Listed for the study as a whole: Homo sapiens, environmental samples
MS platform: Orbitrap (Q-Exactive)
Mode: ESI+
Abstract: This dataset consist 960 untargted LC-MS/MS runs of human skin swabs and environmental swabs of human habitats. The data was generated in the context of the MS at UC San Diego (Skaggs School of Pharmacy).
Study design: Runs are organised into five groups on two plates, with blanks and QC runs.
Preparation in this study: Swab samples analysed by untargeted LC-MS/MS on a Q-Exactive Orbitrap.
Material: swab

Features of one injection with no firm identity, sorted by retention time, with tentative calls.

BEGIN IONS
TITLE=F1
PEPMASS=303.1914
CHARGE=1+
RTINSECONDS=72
97.0054 10
111.0209 8
114.0553 15 C5H8NO2+
115.0869 6 C5H11N2O+
116.0709 100 C5H10NO2+
117.0742 5
123.0442 5 C7H7O2+
128.0708 5 C6H10NO2+
151.0390 14 C8H7O3+
172.0604 9 C7H10NO4+
189.0870 5 C7H13N2O4+
195.0781 6
303.1913 16 C14H27N2O5+ precursor
END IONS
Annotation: Ion C14H27N2O5+, likely [M+H]+ of C14H26N2O5; structure open. Likely class: Carboxylic acids and derivatives. This scan alone may not settle the call. Estimated probability 0.86.
Structure candidates for C14H26N2O5 [M+H]+, most likely first: 9-[[(1S)-4-amino-1-carboxybutyl]amino]-9-oxononanoic acid, NCCCC(NC(=O)CCCCCCCC(=O)O)C(=O)O 23% | none of these 77%

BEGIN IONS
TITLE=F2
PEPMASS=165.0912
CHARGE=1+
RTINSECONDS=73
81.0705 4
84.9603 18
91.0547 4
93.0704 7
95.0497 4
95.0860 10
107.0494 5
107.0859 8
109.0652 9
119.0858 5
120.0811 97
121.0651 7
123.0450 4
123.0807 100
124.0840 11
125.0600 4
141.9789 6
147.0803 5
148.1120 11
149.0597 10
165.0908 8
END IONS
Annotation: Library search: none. No confident formula. By mass alone: 121.0651 C8H9O+, 120.0811 C8H10N+, 119.0858 C9H11+, 109.0652 C7H9O+, 107.0859 C8H11+, 95.0860 C7H11+, 93.0704 C7H9+. Possible markers: 120.0811 (phenylalanine immonium).

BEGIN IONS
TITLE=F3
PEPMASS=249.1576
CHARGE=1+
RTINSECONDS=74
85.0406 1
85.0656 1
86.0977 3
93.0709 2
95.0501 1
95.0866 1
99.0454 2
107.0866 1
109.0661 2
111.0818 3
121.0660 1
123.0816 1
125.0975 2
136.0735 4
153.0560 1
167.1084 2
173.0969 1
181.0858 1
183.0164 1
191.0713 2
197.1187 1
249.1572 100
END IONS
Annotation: Ion formula C12H22N2NaO2+; adduct and structure open. This scan alone may not settle the call.

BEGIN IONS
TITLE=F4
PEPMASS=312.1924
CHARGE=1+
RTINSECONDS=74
87.0446 8 C4H7O2+
89.0603 14
91.0548 18 C7H7+
95.0610 5 C5H7N2+
101.0610 3
103.0393 15 C4H7O3+
110.0716 20 C5H8N3+
112.0884 4
121.0401 7 C6H5N2O+
131.0721 4
133.0862 8
149.0234 6 C8H5O3+
151.0390 17 C8H7O3+
156.0768 6 C6H10N3O2+
177.1147 3
193.0652 4
221.1677 4
266.1861 59 C14H24N3O2+ (CH2O2 lost)
267.1904 12
295.1311 4
297.1594 9
312.1914 100 C15H26N3O4+ precursor
END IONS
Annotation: Tentative composition C15H26N3O4+. Estimated probability 0.63.

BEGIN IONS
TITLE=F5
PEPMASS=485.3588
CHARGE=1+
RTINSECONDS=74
84.0811 8 C5H10N+ tetrahydropyridinium (piperidine type)
102.0917 100 C5H12NO+
103.0962 5
123.1172 10 C9H15+
128.1085 7
140.0700 10 C7H10NO2+
184.1695 40 C11H22NO+ (*C1CC(C)(C)N(CCO)C(C)(C)C1)
185.1750 5
202.1106 8
302.1957 14 C15H28NO5+ (*OC(=O)CCC(=O)OC1CC(C)(C)N(CCO)C(C)(C)C1)
385.2761 7 C25H37O3+
485.3584 97 C26H49N2O6+ precursor
END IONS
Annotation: Likely CC1(C)CC(OC(=O)CCC(=O)OC2CC(C)(C)N(CCO)C(C)(C)C2)CC(C)(C)N1CCO (C26H48N2O6, [M+H]+). Estimated probability 0.70.
Structure candidates for C26H48N2O6 [M+H]+, most likely first: CC1(C)CC(OC(=O)CCC(=O)OC2CC(C)(C)N(CCO)C(C)(C)C2)CC(C)(C)N1CCO 70% | CCON1C(C)(C)CC(OC(=O)CCC(=O)OC2CC(C)(C)N(OCC)C(C)(C)C2)CC1(C)C 4% | none of these 26%

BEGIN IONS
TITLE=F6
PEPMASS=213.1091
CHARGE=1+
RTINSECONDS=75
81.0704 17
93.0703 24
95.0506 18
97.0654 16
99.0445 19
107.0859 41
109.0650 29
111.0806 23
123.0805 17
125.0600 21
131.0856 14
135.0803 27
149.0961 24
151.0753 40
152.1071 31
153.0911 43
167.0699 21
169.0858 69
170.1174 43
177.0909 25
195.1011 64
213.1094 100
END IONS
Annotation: Tentative composition C9H18NaO4+. This spectrum alone may not be enough to confirm it.

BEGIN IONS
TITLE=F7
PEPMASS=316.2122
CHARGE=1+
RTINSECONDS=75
84.0813 35 C5H10N+
85.0654 7 C5H9O+
86.0969 11 C5H12N+
87.0446 12 C4H7O2+
98.0969 5 C6H12N+
99.0444 5 C5H7O2+
102.0918 6 C5H12NO+
115.0393 5 C5H7O3+
116.0709 14 C5H10NO2+
128.0706 18 C6H10NO2+
130.0863 19 C6H12NO2+
142.0863 10 C7H12NO2+
147.1148 5
159.0652 17 C7H11O4+
176.0914 19 C7H14NO4+
203.1024 11
214.1440 7 C11H20NO3+
216.1229 86 C10H18NO4+
217.1262 10
254.1749 7 C14H24NO3+ (C2H6O2 lost)
300.1922 5
316.2114 100 C16H30NO5+ precursor
END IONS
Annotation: Ion C16H30NO5+, likely [M+H]+ of C16H29NO5; structure open. This scan alone may not settle the call. Estimated probability 0.73.
Structure candidates for C16H29NO5 [M+H]+, most likely first: COC(=O)CCC(=O)OCCN1C(C)(C)CC(O)CC1(C)C 28% | C=C(CC(=O)OC)OOCCN1C(C)(C)CC(O)CC1(C)C 13% | none of these 59%

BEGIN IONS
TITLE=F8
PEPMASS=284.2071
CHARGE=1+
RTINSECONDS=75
81.0713 6
86.0976 8
87.0445 12 C4H7O2+
89.0602 66 C4H9O2+
95.0503 5 C6H7O+
103.0394 12 C4H7O3+
133.0860 55 C6H13O3+
151.0984 7
155.0834 9
165.0929 7
177.1123 10
225.1132 7
239.1488 100 C10H23O6+ (C2H7N lost)
240.1562 13
240.2322 11
253.0891 5
END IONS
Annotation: Ion C12H30NO6+, likely [M+NH4]+ of C12H26O6; structure open. This scan alone may not settle the call. Estimated probability 0.71.

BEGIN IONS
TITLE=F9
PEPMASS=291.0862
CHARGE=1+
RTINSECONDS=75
84.0449 20
107.0508 4
123.0443 59 C7H7O2+
124.0488 5
136.0757 52
139.0390 100 C7H7O3+
140.0423 9
144.1017 6
147.0440 21 C9H7O2+
161.0601 6 C10H9O2+
165.0546 41 C9H9O3+
182.0812 34
202.0892 4
207.0650 11 C11H11O4+ (C4H4O2 lost)
247.1075 35
259.1151 25
265.0053 6
291.0890 6 C15H15O6+ precursor
END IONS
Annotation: [M+H]+ of C15H14O6; best candidate, uncertain: epicatechin, Oc1cc(O)c2c(c1)OC(c1ccc(O)c(O)c1)C(O)C2. Estimated probability 0.61.
Structure candidates for C15H14O6 [M+H]+, most likely first: epicatechin, Oc1cc(O)c2c(c1)OC(c1ccc(O)c(O)c1)C(O)C2 61% | Oc1cc(O)c(CC2OC2c2ccc(O)c(O)c2)c(O)c1 3% | 2-(2,3-dihydroxyphenyl)-3,4-dihydro-2H-chromene-3,5,7-triol, Oc1cc(O)c2c(c1)OC(c1cccc(O)c1O)C(O)C2 3% | none of these 33%

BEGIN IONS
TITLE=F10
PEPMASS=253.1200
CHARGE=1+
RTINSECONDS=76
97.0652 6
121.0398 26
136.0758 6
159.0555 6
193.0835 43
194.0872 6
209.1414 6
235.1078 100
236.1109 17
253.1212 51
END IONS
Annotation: Tentative composition C15H18NaO2+. This ion alone may not settle the call.

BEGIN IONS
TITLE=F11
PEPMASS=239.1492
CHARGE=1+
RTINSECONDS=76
89.0603 100 C4H9O2+
93.0712 7
95.0506 11
95.0870 7
99.0446 11 C5H7O2+
109.0664 7
119.0858 15 C9H11+
123.0810 9
133.0860 43 C6H13O3+
135.0806 9 C9H11O+
136.1121 19
163.0751 10
175.0779 8
179.0722 14
179.1203 7
181.0503 8
181.0882 8
193.0889 8
195.1227 19 C8H19O5+ (C2H4O lost)
221.0844 12
223.0982 7
239.1517 9 C10H23O6+ precursor
END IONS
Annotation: Tentatively pentaethylene glycol, OCCOCCOCCOCCOCCO or a related isomer (C10H22O6, [M+H]+). Estimated probability 0.65.
Structure candidates for C10H22O6 [M+H]+, most likely first: pentaethylene glycol, OCCOCCOCCOCCOCCO 43% | none of these 57%

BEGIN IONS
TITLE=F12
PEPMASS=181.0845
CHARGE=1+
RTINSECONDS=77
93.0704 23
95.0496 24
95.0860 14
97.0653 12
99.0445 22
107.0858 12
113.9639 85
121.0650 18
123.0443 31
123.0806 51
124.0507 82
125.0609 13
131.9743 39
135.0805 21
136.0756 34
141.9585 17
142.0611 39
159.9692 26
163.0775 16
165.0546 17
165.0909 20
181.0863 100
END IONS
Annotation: Ion C10H13O3+, likely [M+H]+ of C10H12O3; structure open.

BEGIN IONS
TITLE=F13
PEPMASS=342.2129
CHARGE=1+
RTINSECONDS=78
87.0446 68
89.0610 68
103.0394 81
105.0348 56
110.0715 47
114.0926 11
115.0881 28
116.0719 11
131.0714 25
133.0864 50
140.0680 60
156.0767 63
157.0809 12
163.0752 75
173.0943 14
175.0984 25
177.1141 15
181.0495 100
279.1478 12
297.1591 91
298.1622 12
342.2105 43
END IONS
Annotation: Ion formula C14H32NO8+; adduct and structure open. This scan alone may not settle the call.

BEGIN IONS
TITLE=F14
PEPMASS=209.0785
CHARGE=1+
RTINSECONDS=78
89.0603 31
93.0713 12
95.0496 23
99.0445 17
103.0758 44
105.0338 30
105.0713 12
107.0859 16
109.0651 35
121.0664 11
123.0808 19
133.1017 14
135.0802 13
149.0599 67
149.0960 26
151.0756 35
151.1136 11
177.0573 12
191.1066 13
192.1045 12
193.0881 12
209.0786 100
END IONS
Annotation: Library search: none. No confident formula. By mass alone: 109.0651 C7H9O+, 107.0859 C8H11+, 103.0758 C5H11O2+, 99.0445 C5H7O2+, 95.0496 C6H7O+, 89.0603 C4H9O2+. Possible markers: 89.0603 (polyethylene glycol unit).

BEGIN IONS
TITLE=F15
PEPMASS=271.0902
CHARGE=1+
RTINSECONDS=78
95.0506 6
99.0451 5 C5H7O2+
100.1125 43 C6H14N+
109.0663 7
114.0927 8
115.0868 11 C5H11N2O+
123.0814 5
139.0480 34 C4H8N2NaO2+
139.0881 11
144.0672 5
153.0930 7
155.0316 26 C5H8NaO4+
172.0603 37 C7H10NO4+ (C2H6NNaO2 lost)
183.0788 8
209.1648 27
226.1462 5
227.1534 5
227.1753 100
229.0820 27 C9H13N2O5+ (H3NaO lost)
271.0899 45 C9H16N2NaO6+ precursor
END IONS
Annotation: Tentative composition C9H16N2NaO6+. Estimated probability 0.78.
